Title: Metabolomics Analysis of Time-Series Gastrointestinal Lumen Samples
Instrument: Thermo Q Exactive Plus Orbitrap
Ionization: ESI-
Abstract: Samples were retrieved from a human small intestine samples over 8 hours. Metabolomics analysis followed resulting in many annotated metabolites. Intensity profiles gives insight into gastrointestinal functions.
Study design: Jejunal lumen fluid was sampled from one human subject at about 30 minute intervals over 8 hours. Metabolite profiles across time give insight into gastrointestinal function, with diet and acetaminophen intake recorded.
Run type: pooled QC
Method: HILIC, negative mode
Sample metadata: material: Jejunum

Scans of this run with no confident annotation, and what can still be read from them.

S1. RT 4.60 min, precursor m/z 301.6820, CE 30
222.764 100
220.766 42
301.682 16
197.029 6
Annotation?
Reads as inorganic or metal-containing ion.

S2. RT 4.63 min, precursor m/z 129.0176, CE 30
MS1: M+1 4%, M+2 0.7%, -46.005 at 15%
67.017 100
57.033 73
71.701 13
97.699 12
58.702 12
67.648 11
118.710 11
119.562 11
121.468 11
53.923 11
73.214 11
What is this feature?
Tentative composition C5H5O4-. May be an in-source fragment.
Fragment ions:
  57.033 C3H5O-
  67.017 C4H3O-

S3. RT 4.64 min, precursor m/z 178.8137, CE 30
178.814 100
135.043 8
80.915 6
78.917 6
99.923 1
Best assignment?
Reads as inorganic or metal-containing ion.

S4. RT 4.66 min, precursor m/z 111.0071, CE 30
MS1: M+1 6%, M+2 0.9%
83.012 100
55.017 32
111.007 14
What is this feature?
Ion C5H3O3-, likely [M-H]- of C5H4O3; structure open. A better scan would help confirm this.
Structure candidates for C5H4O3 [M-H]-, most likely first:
  3-hydroxy-2H-pyran-2-one, O=c1occcc1O (12%)
  2-hydroxyfuran-3-carbaldehyde, O=Cc1ccoc1O (5%)
  5-hydroxyfuran-2-carbaldehyde, O=Cc1ccc(O)o1 (5%)
  3-hydroxyfuran-2-carbaldehyde, O=Cc1occc1O (4%)
  5-hydroxycyclopent-3-ene-1,2-dione, O=C1C=CC(O)C1=O (in silico) (3%)
  none of these (71%)
Fragment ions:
  55.017 C3H3O-
  83.012 C4H3O2-
  111.007 precursor

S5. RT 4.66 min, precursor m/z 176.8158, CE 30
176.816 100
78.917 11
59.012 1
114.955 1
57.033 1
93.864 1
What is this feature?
Reads as inorganic or metal-containing ion.

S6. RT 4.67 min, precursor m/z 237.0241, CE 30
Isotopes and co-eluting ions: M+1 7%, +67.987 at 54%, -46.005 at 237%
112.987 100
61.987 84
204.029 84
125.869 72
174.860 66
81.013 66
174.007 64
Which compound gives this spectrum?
Tentative composition C7H9O9-. This ion alone may not settle the call. Some main peaks are unassigned, so the spectrum may be mixed.

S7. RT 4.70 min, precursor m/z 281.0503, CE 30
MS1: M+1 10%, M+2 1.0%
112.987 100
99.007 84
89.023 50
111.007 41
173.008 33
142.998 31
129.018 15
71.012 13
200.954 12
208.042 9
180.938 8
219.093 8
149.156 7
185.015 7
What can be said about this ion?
Tentative composition C9H13O10-.
Structure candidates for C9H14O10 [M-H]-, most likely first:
  2,3,5-trihydroxy-4-(2-hydroxypropanoyloxy)hexanedioic acid, CC(O)C(=O)OC(C(O)C(=O)O)C(O)C(O)C(=O)O (6%)
  O=C(O)CC(O)(CC(=O)OC(O)C(O)CO)C(=O)O (4%)
  O=C(O)C(C(=O)O)C1(O)OC(CO)C(O)C(O)C1O (in silico) (3%)
  none of these (87%)
Fragment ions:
  71.012 C3H3O2-
  89.023 C3H5O3-
  99.007 C4H3O3-
  111.007 C5H3O3-
  112.987 C4HO4-
  129.018 C5H5O4-
  142.998 C5H3O5-
  173.008 C6H5O6-

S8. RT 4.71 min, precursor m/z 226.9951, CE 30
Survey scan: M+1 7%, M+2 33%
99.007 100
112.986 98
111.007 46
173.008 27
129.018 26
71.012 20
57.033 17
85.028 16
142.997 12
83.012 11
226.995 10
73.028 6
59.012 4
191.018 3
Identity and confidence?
Ion C6H8ClO7-, likely [M-H]- of C6H9ClO7; structure open.
Structure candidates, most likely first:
  O=C1OC(C(O)CO)C2(O)OC12O as [M+Cl]- (8%)
  5-[(1S)-1,2-dihydroxyethyl]-4-hydroperoxyoxolane-2,3-dione, O=C1OC(C(O)CO)C(OO)C1=O as [M+Cl]- (7%)
  5-[(1S)-1,2-dihydroxyethyl]-3,3-dihydroxyoxolane-2,4-dione, O=C1OC(C(O)CO)C(=O)C1(O)O as [M+Cl]- (6%)
  O=C(O)C(O)C(O)C(Cl)C(O)C(=O)O as [M-H]- (in silico) (4%)
  none of these (75%)
Fragment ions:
  57.033 C3H5O-
  59.012 C2H3O2-
  71.012 C3H3O2-
  73.028 C3H5O2-
  83.012 C4H3O2-
  85.028 C4H5O2-
  99.007 C4H3O3-
  111.007 C5H3O3-
  112.986 C4HO4-
  129.018 C5H5O4-
  142.997 C5H3O5-
  173.008 C6H5O6-
  226.995 precursor

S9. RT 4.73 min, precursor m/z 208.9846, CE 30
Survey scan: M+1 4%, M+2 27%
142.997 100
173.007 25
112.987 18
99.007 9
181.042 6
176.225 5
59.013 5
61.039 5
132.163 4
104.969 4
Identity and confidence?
Likely Dehydroascorbic acid, O=C1OC(C(O)CO)C(=O)C1=O (C6H6O6, [M+Cl]-).
Structure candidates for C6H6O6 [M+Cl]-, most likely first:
  Dehydroascorbic acid, O=C1OC(C(O)CO)C(=O)C1=O (79%)
  none of these (21%)
Fragment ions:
  59.013 C2H3O2- acetate or sugar cross-ring ion
  99.007 C4H3O3-
  112.987 C4HO4- (piece *C1OC(=O)C(=O)C1=O)
  142.997 C5H3O5- (piece *C(O)C1OC(=O)C(=O)C1=O)
  173.007 C6H5O6-

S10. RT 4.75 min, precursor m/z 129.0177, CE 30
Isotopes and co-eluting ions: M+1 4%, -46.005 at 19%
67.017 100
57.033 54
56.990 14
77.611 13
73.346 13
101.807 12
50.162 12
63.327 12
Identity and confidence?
Ion formula C5H5O4-; adduct and structure open. A better scan would help confirm this.
Fragment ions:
  57.033 C3H5O-
  67.017 C4H3O-

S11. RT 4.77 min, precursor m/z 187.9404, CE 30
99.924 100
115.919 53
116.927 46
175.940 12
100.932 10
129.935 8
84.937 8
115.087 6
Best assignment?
Reads as inorganic or metal-containing ion.

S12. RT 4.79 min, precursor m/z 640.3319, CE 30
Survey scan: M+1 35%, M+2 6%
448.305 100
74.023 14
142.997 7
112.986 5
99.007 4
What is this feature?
Fragments with one fitting formula: 142.997 C5H3O5-, 74.023 C2H4NO2-. Formula candidates: C32H50NO12- (score 0.38, explains 100%). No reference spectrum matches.

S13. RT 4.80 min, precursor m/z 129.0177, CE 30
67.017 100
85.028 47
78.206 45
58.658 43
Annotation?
Ion C5H5O4-, likely [M-H]- of C5H6O4; structure open. A better scan would help confirm this.
Structure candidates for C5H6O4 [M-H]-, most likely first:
  Acetylpyruvic acid, CC(=O)CC(=O)C(=O)O (24%)
  2,5-dioxopentanoic acid, O=CCCC(=O)C(=O)O (7%)
  3,4-dihydroxy-5-methyl-3H-furan-2-one, CC1=C(O)C(O)C(=O)O1 (5%)
  5-hydroxy-5-(hydroxymethyl)furan-2-one, O=C1C=CC(O)(CO)O1 (4%)
  none of these (60%)
Fragment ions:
  67.017 C4H3O-
  85.028 C4H5O2-

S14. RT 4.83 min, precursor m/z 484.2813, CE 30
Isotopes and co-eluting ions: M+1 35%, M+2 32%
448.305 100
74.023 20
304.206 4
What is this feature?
[M+Cl]- of C26H43NO5; probably Glycoursodeoxycholic acid, CC(CCC(=O)NCC(=O)O)C1CCC2C3C(O)CC4CC(O)CCC4(C)C3CCC12C or a near isomer.
Structure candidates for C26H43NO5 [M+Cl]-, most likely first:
  Glycoursodeoxycholic acid, CC(CCC(=O)NCC(=O)O)C1CCC2C3C(O)CC4CC(O)CCC4(C)C3CCC12C (14%)
  glycodeoxycholic acid, CC(CCC(=O)NCC(=O)O)C1CCC2C3CCC4CC(O)CCC4(C)C3CC(O)C12C (14%)
  none of these (72%)
Fragment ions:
  74.023 C2H4NO2-
  448.305 C26H42NO5-

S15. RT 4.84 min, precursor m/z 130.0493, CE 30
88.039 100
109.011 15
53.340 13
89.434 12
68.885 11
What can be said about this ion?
Tentative composition C5H8NO3-.
Structure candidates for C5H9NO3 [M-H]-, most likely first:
  N-acetylalanine, CC(=O)NC(C)C(=O)O (34%)
  2-(1-hydroxyethenylamino)propanoic acid, C=C(O)NC(C)C(=O)O (3%)
  none of these (63%)
Fragment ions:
  88.039 C3H6NO2-

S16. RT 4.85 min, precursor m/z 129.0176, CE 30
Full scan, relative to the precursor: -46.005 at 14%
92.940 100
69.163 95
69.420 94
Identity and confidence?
Ion formula C5H5O4-; adduct and structure open. A better scan would help confirm this. Some main peaks are unassigned, so the spectrum may be mixed.
